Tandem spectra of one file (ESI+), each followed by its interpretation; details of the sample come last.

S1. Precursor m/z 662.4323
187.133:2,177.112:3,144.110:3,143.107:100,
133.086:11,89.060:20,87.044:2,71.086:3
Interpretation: Peaks explained: 143.107 C8H15O2+, 89.060 C4H9O2+. [M+NH4]+ of C30H60O14, probably CCCCCC(=O)OCCOCCOCCOCCOCCOCCOCCOCCOCCOCCOCCOCCO. Class: Fatty Acyls. Confidence 0.74. Eluted at 4.6 min.
Ranked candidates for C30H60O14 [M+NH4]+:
- CCCCCC(=O)OCCOCCOCCOCCOCCOCCOCCOCCOCCOCCOCCOCCO, p=0.74
- other, p=0.26

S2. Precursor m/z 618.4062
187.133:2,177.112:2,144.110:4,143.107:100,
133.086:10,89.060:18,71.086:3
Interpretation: Peaks explained: 143.107 C8H15O2+, 89.060 C4H9O2+. [M+NH4]+ of C28H56O13, probably CCCCCC(=O)OCCOCCOCCOCCOCCOCCOCCOCCOCCOCCOCCO. Confidence 0.72. Eluted at 4.6 min.
Ranked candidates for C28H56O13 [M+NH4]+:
- CCCCCC(=O)OCCOCCOCCOCCOCCOCCOCCOCCOCCOCCOCCO, p=0.72
- CCC(C)(C)C(=O)OCCOCCOCCOCCOCCOCCOCCOCCOCCOCCOCCO, p=0.03
- other, p=0.25

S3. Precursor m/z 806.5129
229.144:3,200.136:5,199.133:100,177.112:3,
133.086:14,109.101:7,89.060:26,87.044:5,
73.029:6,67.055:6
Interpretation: Fragments with one fitting formula: 109.101 C8H13+, 89.060 C4H9O2+, 67.055 C5H7+. Often a marker: 89.060 (polyethylene glycol unit); isomers are possible. Eluted at 4.5 min.

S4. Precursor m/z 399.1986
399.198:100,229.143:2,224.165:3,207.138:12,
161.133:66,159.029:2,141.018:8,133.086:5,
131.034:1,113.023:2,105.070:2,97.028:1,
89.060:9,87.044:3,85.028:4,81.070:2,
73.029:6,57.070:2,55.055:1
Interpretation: Tentative composition C18H32NaO8+. This ion alone may not settle the call. Confidence 0.87. Eluted at 4.6 min.

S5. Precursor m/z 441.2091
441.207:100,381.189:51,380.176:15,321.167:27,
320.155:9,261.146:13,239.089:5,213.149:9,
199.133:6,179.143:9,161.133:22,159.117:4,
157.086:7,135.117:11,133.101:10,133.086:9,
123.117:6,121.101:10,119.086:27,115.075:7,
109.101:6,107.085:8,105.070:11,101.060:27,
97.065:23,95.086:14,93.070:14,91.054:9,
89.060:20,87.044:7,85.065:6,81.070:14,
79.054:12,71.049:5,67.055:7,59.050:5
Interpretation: Mass differences fit C2H4O2 to 381.189, C6H12O6 to 261.146. Fragments with one fitting formula: 119.086 C9H11+, 101.060 C5H9O2+, 97.065 C6H9O+. Formula candidates: C20H34NaO9+ 0.26. Eluted at 4.6 min.

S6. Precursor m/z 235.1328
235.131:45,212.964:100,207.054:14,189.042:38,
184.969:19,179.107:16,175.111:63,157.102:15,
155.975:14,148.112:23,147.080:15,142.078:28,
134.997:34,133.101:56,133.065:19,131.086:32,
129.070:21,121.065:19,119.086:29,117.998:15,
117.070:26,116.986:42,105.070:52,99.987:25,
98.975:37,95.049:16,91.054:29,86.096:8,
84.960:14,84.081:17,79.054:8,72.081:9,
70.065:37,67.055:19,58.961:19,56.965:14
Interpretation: Mass differences fit C2H4O2 to 175.111. Fragments with one fitting formula: 131.086 C10H11+, 105.070 C8H9+, 70.065 C4H8N+. Often a marker: 70.065 (proline immonium); isomers are possible. Eluted at 4.5 min.

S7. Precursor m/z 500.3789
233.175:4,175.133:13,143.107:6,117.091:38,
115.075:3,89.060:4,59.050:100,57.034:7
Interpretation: [M+NH4]+ of C24H50O9, probably PPG (8), CC(O)COC(C)COC(C)COC(C)COC(C)COC(C)COC(C)COC(C)CO. Class: Organooxygen compounds. Confidence 0.72. Eluted at 4.5 min.
Ranked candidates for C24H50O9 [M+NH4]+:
- PPG (8), CC(O)COC(C)COC(C)COC(C)COC(C)COC(C)COC(C)COC(C)CO, p=0.72
- CC(O)COC(C)COC(C)COC(C)COCC(C)OCC(C)OCC(C)OCC(C)O, p=0.06
- other, p=0.22

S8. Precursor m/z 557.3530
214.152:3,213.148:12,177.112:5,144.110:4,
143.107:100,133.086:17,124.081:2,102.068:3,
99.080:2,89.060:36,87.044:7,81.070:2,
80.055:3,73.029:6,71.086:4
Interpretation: Fragments: 143.107 C8H15O2+, 89.060 C4H9O2+. [M+H]+ of C26H52O12, probably CCCCCC(=O)OCCOCCOCCOCCOCCOCCOCCOCCOCCOCCO. Class: Fatty Acyls. Confidence 0.74. Eluted at 4.5 min.
Ranked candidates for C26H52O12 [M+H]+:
- CCCCCC(=O)OCCOCCOCCOCCOCCOCCOCCOCCOCCOCCO, p=0.74
- other, p=0.26

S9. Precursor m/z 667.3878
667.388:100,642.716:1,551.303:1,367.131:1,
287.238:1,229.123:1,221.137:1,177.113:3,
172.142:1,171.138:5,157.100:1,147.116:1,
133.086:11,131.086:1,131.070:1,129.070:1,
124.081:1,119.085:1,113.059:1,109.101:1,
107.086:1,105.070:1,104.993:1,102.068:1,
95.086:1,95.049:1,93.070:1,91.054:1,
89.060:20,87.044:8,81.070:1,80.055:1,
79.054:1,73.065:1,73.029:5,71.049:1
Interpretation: [M+Na]+ of C30H60O14; best candidate, uncertain: CCCCCC(=O)OCCOCCOCCOCCOCCOCCOCCOCCOCCOCCOCCOCCO. This ion alone may not settle the call. Confidence 0.54. Eluted at 4.6 min.

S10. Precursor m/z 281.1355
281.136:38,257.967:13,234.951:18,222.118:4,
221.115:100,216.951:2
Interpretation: Reads as metal adduct ion. Confidence 0.56. Eluted at 4.6 min.

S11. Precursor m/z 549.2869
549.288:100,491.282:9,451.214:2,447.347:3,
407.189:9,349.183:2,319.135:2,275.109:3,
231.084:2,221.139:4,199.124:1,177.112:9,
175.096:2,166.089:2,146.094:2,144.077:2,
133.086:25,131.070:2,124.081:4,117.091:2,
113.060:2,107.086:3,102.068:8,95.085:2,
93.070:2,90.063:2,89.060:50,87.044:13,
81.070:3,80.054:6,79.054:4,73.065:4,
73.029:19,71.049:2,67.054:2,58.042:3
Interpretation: [M+Na]+ of C24H46O12; best candidate, uncertain: CCCCCC(=O)OCCOCCOCCOCCOCCOCCOCCOCCOCC(=O)O. Class: Carboxylic acids and derivatives. This ion alone may not settle the call. Confidence 0.66. Eluted at 4.5 min.

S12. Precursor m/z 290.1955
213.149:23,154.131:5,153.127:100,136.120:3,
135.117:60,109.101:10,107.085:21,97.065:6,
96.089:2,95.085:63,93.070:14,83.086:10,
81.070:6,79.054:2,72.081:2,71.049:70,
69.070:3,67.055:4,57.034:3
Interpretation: C14H28NO5+; most likely C14H24O5 as [M+NH4]+. No structure assigned. Confidence 0.83. Eluted at 4.5 min.

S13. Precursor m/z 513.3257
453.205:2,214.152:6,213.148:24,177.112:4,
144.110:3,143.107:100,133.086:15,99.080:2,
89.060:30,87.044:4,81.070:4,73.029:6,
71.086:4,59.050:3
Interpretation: [M+H]+ of C24H48O11; best candidate, uncertain: CCCCCC(=O)OCCOCCOCCOCCOCCOCCOCCOCCOCCO. Confidence 0.55. Eluted at 4.5 min.
Ranked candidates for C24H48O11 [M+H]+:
- CCCCCC(=O)OCCOCCOCCOCCOCCOCCOCCOCCOCCO, p=0.55
- other, p=0.45

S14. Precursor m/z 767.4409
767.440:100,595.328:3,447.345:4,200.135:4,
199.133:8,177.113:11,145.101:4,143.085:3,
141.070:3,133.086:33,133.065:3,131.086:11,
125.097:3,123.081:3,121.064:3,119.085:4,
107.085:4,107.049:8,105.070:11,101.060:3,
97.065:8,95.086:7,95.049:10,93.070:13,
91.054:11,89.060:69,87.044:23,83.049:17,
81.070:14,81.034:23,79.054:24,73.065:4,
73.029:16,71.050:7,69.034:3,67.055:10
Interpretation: Fragments with one fitting formula: 89.060 C4H9O2+, 81.034 C5H5O+, 79.054 C6H7+. Often a marker: 89.060 (polyethylene glycol unit); isomers are possible. Eluted at 4.5 min.

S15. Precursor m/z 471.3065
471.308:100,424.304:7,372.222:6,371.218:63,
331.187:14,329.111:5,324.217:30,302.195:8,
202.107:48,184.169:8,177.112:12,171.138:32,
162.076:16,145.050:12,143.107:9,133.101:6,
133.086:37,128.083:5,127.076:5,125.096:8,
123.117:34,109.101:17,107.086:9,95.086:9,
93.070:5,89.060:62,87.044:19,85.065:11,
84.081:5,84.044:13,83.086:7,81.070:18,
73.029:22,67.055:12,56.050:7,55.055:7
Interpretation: Tentative composition C27H44NaO5+. This ion alone may not settle the call. Confidence 0.62. Eluted at 4.5 min.

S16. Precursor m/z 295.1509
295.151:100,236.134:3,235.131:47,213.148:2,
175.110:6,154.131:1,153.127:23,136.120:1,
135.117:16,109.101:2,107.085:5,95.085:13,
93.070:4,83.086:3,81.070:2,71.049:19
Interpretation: Mass differences fit C2H4O2 to 235.131. Tentative composition C14H24NaO5+. This ion alone may not settle the call. Confidence 0.86. Eluted at 4.5 min.

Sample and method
Sample origin: Homo sapiens
MS platform: Q Exactive
Study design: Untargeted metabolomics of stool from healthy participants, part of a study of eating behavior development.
Method: C18 RP-UHPLC, Q Exactive, positive mode
Material: stool
Extract: ethanol-water (9:1)
Clinical group: healthy
Study: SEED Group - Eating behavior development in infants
